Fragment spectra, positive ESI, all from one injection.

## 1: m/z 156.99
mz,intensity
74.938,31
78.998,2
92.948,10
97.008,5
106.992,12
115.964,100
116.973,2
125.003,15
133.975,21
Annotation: Reads as inorganic or metal-containing ion. This scan alone may not settle the call. It comes off at 332 s.

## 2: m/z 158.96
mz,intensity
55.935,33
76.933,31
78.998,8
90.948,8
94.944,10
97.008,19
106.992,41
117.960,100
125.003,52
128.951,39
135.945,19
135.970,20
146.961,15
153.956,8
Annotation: Probably not a sample metabolite as such: calcium adduct ion, CaC4H2NO2Na+. It comes off at 334 s.

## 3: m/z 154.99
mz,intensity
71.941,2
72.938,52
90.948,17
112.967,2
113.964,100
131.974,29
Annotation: Reads as inorganic or metal-containing ion. It comes off at 337 s.

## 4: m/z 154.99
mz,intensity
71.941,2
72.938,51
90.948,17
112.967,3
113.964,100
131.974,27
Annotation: Reads as inorganic or metal-containing ion. It comes off at 340 s.

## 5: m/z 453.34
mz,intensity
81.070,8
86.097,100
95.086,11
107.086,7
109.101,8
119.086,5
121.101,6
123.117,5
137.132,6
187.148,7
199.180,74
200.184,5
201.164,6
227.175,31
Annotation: Fragments with one fitting formula: 137.132 C10H17+, 123.117 C9H15+, 109.101 C8H13+, 107.086 C8H11+, 95.086 C7H11+, 86.097 C5H12N+, 81.070 C6H9+. It comes off at 343 s.

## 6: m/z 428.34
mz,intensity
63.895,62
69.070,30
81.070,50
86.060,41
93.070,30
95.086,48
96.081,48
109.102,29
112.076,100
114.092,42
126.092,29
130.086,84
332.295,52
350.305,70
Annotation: Fragments with one fitting formula: 130.086 C6H12NO2+, 114.092 C6H12NO+, 112.076 C6H10NO+, 96.081 C6H10N+, 95.086 C7H11+, 86.060 C4H8NO+, 81.070 C6H9+, 69.070 C5H9+. It comes off at 330 s.

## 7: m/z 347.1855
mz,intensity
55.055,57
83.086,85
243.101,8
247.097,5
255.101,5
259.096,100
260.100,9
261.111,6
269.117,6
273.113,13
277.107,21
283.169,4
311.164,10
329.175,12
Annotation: Fragments with one fitting formula: 83.086 C6H11+. It comes off at 328 s.

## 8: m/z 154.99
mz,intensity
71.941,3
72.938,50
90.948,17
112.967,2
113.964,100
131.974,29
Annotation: Reads as inorganic or metal-containing ion. It comes off at 344 s.

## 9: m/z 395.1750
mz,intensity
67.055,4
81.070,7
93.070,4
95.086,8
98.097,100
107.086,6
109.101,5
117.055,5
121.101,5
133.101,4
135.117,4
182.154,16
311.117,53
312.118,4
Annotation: Fragments with one fitting formula: 117.055 C5H9O3+, 109.101 C8H13+, 107.086 C8H11+, 98.097 C6H12N+, 95.086 C7H11+, 81.070 C6H9+. It comes off at 334 s.

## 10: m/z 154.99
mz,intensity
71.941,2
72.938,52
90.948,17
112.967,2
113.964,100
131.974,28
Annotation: Reads as inorganic or metal-containing ion. It comes off at 333 s.

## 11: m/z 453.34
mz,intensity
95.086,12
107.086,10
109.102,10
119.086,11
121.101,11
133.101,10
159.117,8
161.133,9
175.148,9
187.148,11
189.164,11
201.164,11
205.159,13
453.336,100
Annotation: Fragments with one fitting formula: 161.133 C12H17+, 159.117 C12H15+, 133.101 C10H13+, 119.086 C9H11+, 109.102 C8H13+, 107.086 C8H11+, 95.086 C7H11+. It comes off at 339 s.

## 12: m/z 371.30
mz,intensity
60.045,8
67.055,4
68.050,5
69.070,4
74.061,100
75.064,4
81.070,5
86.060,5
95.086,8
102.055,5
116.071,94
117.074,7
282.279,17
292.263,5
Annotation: Fragments with one fitting formula: 116.071 C5H10NO2+, 102.055 C4H8NO2+, 95.086 C7H11+, 81.070 C6H9+, 74.061 C3H8NO+, 60.045 C2H6NO+. It comes off at 336 s.

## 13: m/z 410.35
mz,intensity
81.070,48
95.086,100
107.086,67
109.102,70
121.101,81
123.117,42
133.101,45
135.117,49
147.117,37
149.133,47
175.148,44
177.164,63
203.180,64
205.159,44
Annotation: Composition C29H45O+; not identified further. The selected precursor is its M+1 isotope peak. It comes off at 338 s.

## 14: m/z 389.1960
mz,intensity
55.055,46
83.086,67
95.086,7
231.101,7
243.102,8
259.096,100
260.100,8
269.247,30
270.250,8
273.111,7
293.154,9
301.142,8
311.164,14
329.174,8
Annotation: Fragments with one fitting formula: 95.086 C7H11+, 83.086 C6H11+, 55.055 C4H7+. It comes off at 335 s.

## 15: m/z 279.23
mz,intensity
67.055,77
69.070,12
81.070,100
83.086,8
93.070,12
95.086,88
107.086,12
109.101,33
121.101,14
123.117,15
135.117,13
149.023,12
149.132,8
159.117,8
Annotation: Fragments with one fitting formula: 149.132 C11H17+, 123.117 C9H15+, 83.086 C6H11+, 69.070 C5H9+, 67.055 C5H7+. It comes off at 343 s.

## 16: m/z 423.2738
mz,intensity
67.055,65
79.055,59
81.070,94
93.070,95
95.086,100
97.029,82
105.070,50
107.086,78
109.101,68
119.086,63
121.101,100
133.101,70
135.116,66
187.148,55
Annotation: Fragments with one fitting formula: 133.101 C10H13+, 109.101 C8H13+, 107.086 C8H11+, 97.029 C5H5O2+, 95.086 C7H11+, 93.070 C7H9+, 81.070 C6H9+, 67.055 C5H7+. It comes off at 330 s.

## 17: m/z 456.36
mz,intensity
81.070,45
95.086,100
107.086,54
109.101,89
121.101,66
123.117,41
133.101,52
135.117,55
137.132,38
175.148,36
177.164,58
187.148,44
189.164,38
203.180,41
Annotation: Fragments with one fitting formula: 137.132 C10H17+, 133.101 C10H13+, 123.117 C9H15+, 109.101 C8H13+, 107.086 C8H11+, 95.086 C7H11+, 81.070 C6H9+. It comes off at 341 s.

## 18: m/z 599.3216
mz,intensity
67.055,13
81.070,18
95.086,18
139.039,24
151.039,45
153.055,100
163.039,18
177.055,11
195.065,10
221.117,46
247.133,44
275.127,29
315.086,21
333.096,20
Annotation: Fragments with one fitting formula: 153.055 C8H9O3+, 139.039 C7H7O3+, 95.086 C7H11+, 81.070 C6H9+, 67.055 C5H7+. It comes off at 327 s.

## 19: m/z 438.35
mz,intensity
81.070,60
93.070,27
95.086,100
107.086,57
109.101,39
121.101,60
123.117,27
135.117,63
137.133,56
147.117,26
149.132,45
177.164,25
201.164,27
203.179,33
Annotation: Fragments with one fitting formula: 149.132 C11H17+, 137.133 C10H17+, 123.117 C9H15+, 109.101 C8H13+, 107.086 C8H11+, 95.086 C7H11+, 93.070 C7H9+, 81.070 C6H9+. It comes off at 336 s.

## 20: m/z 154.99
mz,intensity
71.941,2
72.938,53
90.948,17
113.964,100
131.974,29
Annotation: Reads as inorganic or metal-containing ion. It comes off at 326 s.

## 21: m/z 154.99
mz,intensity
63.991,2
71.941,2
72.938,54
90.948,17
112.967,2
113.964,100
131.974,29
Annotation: Reads as inorganic or metal-containing ion. It comes off at 330 s.

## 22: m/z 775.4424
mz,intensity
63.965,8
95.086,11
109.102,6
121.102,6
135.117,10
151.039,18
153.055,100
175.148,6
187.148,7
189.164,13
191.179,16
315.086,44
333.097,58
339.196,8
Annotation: Fragments with one fitting formula: 153.055 C8H9O3+, 109.102 C8H13+, 95.086 C7H11+. It comes off at 323 s.

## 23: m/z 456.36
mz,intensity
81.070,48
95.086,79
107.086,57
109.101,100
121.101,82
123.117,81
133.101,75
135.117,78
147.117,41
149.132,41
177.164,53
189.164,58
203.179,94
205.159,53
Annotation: Fragments with one fitting formula: 149.132 C11H17+, 147.117 C11H15+, 133.101 C10H13+, 123.117 C9H15+, 109.101 C8H13+, 107.086 C8H11+, 95.086 C7H11+, 81.070 C6H9+. It comes off at 337 s.

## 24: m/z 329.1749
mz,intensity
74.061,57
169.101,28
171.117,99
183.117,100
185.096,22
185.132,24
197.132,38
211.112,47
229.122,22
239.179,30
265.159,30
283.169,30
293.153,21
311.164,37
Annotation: Fragments with one fitting formula: 171.117 C13H15+, 169.101 C13H13+, 74.061 C3H8NO+. It comes off at 334 s.

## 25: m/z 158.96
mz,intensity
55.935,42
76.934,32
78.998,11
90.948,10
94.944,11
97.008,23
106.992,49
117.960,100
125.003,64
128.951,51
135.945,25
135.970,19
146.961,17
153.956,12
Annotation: Probably not a sample metabolite as such: calcium adduct ion, CaC4H2NO2Na+. It comes off at 326 s.

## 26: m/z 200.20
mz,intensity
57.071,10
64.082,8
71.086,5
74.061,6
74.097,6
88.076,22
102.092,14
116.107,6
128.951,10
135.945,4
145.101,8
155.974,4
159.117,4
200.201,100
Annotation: Fragments with one fitting formula: 116.107 C6H14NO+, 102.092 C5H12NO+, 88.076 C4H10NO+, 74.097 C4H12N+, 74.061 C3H8NO+, 57.071 C4H9+. It comes off at 326 s.

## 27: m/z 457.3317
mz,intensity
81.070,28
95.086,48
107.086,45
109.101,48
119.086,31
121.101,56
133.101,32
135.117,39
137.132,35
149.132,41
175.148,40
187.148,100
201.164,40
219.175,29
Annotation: Fragments with one fitting formula: 149.132 C11H17+, 137.132 C10H17+, 133.101 C10H13+, 119.086 C9H11+, 109.101 C8H13+, 107.086 C8H11+, 95.086 C7H11+, 81.070 C6H9+. It comes off at 333 s.

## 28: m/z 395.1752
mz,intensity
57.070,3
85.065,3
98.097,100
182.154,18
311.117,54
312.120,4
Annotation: Fragments with one fitting formula: 98.097 C6H12N+. It comes off at 327 s.

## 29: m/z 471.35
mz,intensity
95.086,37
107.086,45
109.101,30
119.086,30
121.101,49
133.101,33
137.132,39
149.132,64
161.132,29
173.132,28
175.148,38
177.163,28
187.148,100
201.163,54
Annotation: Fragments with one fitting formula: 161.132 C12H17+, 149.132 C11H17+, 137.132 C10H17+, 133.101 C10H13+, 119.086 C9H11+, 109.101 C8H13+, 107.086 C8H11+, 95.086 C7H11+. It comes off at 332 s.

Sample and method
Organism or sample type: Euphorbiaceae
Mass spectrometer: Q-Exactive Plus
Study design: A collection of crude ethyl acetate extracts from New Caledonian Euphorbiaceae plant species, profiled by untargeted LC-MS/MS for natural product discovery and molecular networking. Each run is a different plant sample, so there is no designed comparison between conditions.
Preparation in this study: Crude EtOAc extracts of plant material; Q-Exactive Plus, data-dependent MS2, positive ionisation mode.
Sample metadata: setting: New Caledonia; extract: ethyl acetate; method: Q-Exactive Plus, ddMS2, positive mode; material: plant crude extract
Title: New Caledonian Euphorbiaceae part1
